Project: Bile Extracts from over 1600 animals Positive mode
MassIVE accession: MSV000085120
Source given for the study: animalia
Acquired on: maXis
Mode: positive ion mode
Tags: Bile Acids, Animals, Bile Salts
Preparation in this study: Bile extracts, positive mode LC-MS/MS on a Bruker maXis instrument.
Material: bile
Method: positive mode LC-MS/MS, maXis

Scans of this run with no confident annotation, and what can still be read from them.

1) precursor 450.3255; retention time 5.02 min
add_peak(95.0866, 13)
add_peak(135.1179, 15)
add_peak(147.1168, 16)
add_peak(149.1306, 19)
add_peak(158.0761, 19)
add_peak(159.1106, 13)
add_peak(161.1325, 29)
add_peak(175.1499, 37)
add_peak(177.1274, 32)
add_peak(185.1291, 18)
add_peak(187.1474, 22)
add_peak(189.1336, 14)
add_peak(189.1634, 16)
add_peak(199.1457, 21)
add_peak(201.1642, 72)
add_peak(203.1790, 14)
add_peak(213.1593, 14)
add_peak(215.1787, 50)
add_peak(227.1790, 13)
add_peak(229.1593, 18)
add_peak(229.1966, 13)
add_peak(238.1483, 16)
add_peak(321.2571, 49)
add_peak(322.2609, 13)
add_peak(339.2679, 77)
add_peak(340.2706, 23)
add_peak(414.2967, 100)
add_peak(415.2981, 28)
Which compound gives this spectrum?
Low-mass fragments fit 161.1325 C12H17+, 147.1168 C11H15+.

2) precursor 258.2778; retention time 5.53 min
add_peak(118.9270, 5)
add_peak(131.0797, 4)
add_peak(157.0759, 4)
add_peak(160.1183, 4)
add_peak(240.2681, 42) = C16H34N+ loss of H2O
add_peak(258.2780, 100) = C16H36NO+ (precursor)
What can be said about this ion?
Likely formula C16H35NO ([M+H]+, ion C16H36NO+).
Structure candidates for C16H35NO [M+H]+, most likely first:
  16-aminohexadecan-1-ol, NCCCCCCCCCCCCCCCCO 0.22
  1-aminohexadecan-2-ol, CCCCCCCCCCCCCCC(O)CN 0.06
  something else 0.72

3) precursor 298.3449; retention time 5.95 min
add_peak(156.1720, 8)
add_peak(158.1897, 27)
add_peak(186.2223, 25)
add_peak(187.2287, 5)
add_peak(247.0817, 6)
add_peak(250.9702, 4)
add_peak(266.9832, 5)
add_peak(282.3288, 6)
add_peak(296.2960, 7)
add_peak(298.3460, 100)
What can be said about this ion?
Ranked ion formulas (unconfirmed): C20H44N+ (47% of fragment height). Assuming C20H44N+: fragment formulas: 186.2223 C12H28N+, 158.1897 C10H24N+.

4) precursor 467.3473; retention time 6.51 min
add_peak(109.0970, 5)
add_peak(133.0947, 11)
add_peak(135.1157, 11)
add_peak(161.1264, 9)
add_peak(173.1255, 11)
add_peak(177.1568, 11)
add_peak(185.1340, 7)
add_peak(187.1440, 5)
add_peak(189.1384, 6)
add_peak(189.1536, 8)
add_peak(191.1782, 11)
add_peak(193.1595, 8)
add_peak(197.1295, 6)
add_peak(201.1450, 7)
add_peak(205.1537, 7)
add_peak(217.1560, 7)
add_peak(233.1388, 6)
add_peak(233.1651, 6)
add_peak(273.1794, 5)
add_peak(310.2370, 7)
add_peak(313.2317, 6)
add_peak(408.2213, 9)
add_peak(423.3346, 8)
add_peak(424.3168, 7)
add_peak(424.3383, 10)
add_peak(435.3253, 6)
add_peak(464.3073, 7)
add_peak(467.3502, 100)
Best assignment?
Tentative composition C29H48NaO3+. This ion alone may not settle the call.
